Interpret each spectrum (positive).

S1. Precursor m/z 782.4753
86.0964:35 89.0597:57[C4H9O2+] 103.0390:100[C4H7O3+] 120.0808:40 133.0860:45[C6H13O3+] 229.1557:48 230.1587:35 400.2294:37 401.2312:33[C24H33O5+] 584.3307:48
Result: Ion formula probably C34H72NO18+. A better scan would help confirm this. Confidence 0.83. Eluted at 5.5 min.

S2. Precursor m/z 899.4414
120.0804:38[C8H10N+] 213.1234:92[C10H17N2O3+] 242.1137:44[C10H16N3O4+] 302.1504:100[C16H20N3O3+] 337.1871:43 400.1983:37 422.2046:49 428.1935:36 598.2998:40 729.3345:94
Result: Ion C45H59N10O10+, likely [M+H]+ of C45H58N10O10; structure open. A better scan would help confirm this. Confidence 0.80. Eluted at 5.5 min.

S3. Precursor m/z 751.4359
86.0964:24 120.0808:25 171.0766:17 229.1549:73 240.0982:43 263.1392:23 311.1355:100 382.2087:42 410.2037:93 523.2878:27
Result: Small ions: 171.0766 C7H11N2O3+, 120.0808 C8H10N+, 86.0964 C5H12N+. Possible markers: 120.0808 (phenylalanine immonium), 86.0964 (leucine or isoleucine immonium). Eluted at 5.5 min.

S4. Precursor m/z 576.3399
87.0442:15[C4H7O2+] 89.0598:100 101.0598:10[C5H9O2+] 103.0755:14[C5H11O2+] 120.0809:33[C8H10N+] 133.0861:55 147.1018:15[C7H15O3+] 177.1125:10 191.1281:7[C9H19O4+] 330.1815:13[C18H24N3O3+]
Result: Ion C29H46N5O7+, likely [M+H]+ of C29H45N5O7; structure open. A better scan would help confirm this. Confidence 0.80. Eluted at 5.5 min.

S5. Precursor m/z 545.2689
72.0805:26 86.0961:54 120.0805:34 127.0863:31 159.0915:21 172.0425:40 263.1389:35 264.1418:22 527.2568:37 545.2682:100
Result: Ranked ion formulas (unconfirmed): C29H41N2O6S+ (score 0.78, explains 96%). Assuming C29H41N2O6S+: assigned ions: 527.2568 C29H39N2O5S+, 264.1418 C15H22NOS+, 263.1389 C14H19N2O3+, 172.0425 C7H10NO2S+, 159.0915 C10H11N2+, 120.0805 C8H10N+, 86.0961 C5H12N+, 72.0805 C4H10N+. Mass differences fit H2O to 527.2568. Eluted at 5.6 min.

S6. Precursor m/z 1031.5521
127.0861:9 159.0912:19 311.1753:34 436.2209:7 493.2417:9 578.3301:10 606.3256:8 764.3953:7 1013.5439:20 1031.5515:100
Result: Mass differences fit H2O to 1013.5439. Small ions: 159.0912 C10H11N2+. Possible markers: 159.0912 (tryptophan immonium). Eluted at 5.6 min.

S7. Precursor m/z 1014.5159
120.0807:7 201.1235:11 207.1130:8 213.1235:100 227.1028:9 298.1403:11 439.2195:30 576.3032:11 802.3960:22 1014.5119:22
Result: Small ions: 120.0807 C8H10N+. Eluted at 5.6 min.

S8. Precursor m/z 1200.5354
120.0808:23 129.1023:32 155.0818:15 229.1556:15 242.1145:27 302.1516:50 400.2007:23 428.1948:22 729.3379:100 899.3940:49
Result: Small ions: 129.1023 C6H13N2O+, 120.0808 C8H10N+. Possible markers: 120.0808 (phenylalanine immonium). Eluted at 5.6 min.

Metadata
Species: Burkholderia
Acquired on: Orbitrap ID-X
Study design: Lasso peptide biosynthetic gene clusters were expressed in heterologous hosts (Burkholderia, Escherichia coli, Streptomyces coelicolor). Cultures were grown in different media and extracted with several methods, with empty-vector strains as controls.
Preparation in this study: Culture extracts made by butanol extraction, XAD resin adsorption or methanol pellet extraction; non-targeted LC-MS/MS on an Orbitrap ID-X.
Method: Orbitrap ID-X LC-MS/MS
Extract: XAD resin
Medium: 2S4G
Data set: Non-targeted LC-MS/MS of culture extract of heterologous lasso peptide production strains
